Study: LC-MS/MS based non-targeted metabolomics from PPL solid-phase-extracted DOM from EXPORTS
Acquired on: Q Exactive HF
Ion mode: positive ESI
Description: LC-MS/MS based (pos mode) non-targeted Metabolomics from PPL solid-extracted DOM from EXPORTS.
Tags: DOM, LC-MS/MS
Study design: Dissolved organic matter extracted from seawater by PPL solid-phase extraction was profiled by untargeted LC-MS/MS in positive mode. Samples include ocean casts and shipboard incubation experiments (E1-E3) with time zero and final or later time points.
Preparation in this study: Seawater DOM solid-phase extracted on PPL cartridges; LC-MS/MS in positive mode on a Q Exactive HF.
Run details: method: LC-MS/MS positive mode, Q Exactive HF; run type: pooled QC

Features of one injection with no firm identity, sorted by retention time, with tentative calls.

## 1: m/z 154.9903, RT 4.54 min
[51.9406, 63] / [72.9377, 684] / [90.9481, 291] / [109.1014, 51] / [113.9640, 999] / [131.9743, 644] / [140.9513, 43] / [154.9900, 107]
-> Reads as inorganic or metal-containing ion.

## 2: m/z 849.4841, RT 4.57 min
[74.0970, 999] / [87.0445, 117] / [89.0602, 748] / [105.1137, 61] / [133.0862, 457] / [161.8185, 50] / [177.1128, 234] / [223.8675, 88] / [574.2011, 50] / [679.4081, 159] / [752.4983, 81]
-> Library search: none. Formula: undetermined.

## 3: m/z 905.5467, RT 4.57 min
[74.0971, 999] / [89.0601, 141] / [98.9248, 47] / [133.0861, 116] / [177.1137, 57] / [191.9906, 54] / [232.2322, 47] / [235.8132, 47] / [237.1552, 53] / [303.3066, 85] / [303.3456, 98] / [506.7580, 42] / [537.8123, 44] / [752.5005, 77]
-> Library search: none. Formula: undetermined.

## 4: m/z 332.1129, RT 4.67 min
[74.0969, 24] / [134.0963, 24] C9H12N+ / [142.0863, 52] C7H12NO2+ / [161.1202, 28] / [162.0916, 99] C10H12NO+ / [170.0813, 90] C8H12NO3+ / [172.1120, 39] C12H14N+ / [173.0840, 17] / [188.1077, 30] C12H14NO+ / [189.1153, 25] / [191.0952, 18] / [192.1025, 27] C11H14NO2+ / [194.1178, 220] / [199.0986, 17] / [200.1062, 59] / [201.1149, 264] C13H15NO+• / [202.0863, 19] C12H12NO2+ / [204.1026, 25] C12H14NO2+ / [216.1019, 27] C13H14NO2+ / [217.1102, 59] C13H15NO2+• / [217.8316, 56] / [227.0948, 27] / [228.1025, 71] C14H14NO2+ / [244.0978, 73] C14H14NO3+ (C3H4O3 lost) / [245.1044, 56] C14H15NO3+• / [248.1294, 16] C14H18NO3+ (C3O3 lost) / [254.0815, 22] C15H12NO3+ (C2H6O3 lost) / [255.0885, 72] / [272.0918, 368] C15H14NO4+ (C2H4O2 lost) / [273.0999, 103] C15H15NO4+• / [290.1021, 219] / [300.0847, 15] / [303.3330, 19] / [304.1164, 15] / [332.1127, 999] C17H18NO6+ (precursor)
-> Best ion formula, uncertain: C17H18NO6+.

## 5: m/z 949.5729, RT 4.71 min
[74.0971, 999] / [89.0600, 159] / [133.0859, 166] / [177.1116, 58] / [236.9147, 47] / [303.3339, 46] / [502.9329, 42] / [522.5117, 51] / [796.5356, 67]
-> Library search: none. Formula: undetermined.

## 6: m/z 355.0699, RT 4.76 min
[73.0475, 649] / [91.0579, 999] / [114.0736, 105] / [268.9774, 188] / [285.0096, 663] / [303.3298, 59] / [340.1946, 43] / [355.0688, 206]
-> Reads as siloxane background ion.

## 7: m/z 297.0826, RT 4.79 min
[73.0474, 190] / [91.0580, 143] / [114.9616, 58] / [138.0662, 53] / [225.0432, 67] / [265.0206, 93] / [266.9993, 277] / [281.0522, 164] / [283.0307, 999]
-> Reads as iron adduct ion (FeC10H25O4S+).

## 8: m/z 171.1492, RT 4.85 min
[55.0548, 94] C4H7+ / [72.0450, 737] C3H6NO+ (C6H13N lost) / [83.0860, 235] C6H11+ (C3H8N2O lost) / [89.0715, 999] C3H9N2O+ (C6H10 lost) / [89.9404, 161] / [97.0080, 66] / [107.9507, 179] / [125.9610, 100] / [130.0078, 52] / [130.9665, 177] / [148.0186, 81] / [148.9771, 595] / [171.1493, 960] C9H19N2O+ (precursor)
-> [M+H]+ of C9H18N2O; a weak lead is 3-Cyclohexyl-1,1-dimethylurea, CN(C)C(=O)NC1CCCCC1 or something close to it.
Structure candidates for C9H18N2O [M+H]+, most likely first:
- 0.48 3-Cyclohexyl-1,1-dimethylurea, CN(C)C(=O)NC1CCCCC1
- 0.52 not listed

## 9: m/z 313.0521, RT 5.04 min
[102.0107, 45] C4H5ClN+ / [122.0715, 58] C6H8N3+ / [124.0871, 449] C6H10N3+ / [126.0104, 80] C6H5ClN+ / [142.0055, 288] C6H5ClNO+ / [189.9722, 246] C6H5ClNO2S+ / [204.0438, 999] / [211.0977, 112] C12H11N4+ / [217.0225, 66] / [313.0518, 504] C12H14ClN4O2S+ (precursor)
-> The ion is C12H14ClN4O2S+.

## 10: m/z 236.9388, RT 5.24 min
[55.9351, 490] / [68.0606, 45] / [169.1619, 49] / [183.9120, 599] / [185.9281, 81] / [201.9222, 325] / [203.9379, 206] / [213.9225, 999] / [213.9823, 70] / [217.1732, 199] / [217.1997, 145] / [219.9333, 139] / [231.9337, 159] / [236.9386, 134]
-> Reads as inorganic or metal-containing ion.

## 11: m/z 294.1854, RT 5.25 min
[58.0658, 999] C3H8N+ / [73.1056, 55] / [84.0814, 373] C5H10N+ / [216.0920, 76] / [231.1165, 133] C18H15+ (C2H9NO lost) / [249.1270, 62] / [276.1741, 692] / [294.1827, 92] C20H24NO+ (precursor)
-> Tentatively E-10-Hydroxyamitriptyline, CN(C)CCC=C1c2ccccc2CC(O)c2ccccc21 (C20H23NO, [M+H]+).
Structure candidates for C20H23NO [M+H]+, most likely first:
- 0.70 E-10-Hydroxyamitriptyline, CN(C)CCC=C1c2ccccc2CC(O)c2ccccc21
- 0.07 CN(C)CCCC1(O)c2ccccc2C=Cc2ccccc21
- 0.23 not listed

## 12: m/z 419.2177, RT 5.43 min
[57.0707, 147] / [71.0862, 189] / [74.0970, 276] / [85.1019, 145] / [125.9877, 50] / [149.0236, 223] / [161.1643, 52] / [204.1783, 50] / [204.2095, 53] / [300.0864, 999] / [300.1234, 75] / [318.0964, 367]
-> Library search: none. Formula: undetermined.

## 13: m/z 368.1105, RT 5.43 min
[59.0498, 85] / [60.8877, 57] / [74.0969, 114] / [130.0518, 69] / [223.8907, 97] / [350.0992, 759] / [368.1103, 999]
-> The ion is C18H19NNaO6+. Another ion of the same compound would help confirm this.

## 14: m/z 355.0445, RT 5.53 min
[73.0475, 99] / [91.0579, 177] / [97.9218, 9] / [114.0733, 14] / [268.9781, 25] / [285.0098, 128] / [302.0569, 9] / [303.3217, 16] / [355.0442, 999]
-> Reads as siloxane background ion.

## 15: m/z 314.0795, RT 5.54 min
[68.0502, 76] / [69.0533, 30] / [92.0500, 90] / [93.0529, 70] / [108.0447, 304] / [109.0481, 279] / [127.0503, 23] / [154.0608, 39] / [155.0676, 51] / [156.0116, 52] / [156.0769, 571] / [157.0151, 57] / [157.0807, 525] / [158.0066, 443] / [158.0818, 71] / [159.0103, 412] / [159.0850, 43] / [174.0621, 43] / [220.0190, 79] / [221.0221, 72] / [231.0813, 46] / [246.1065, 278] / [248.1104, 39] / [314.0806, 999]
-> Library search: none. Formula: undetermined.
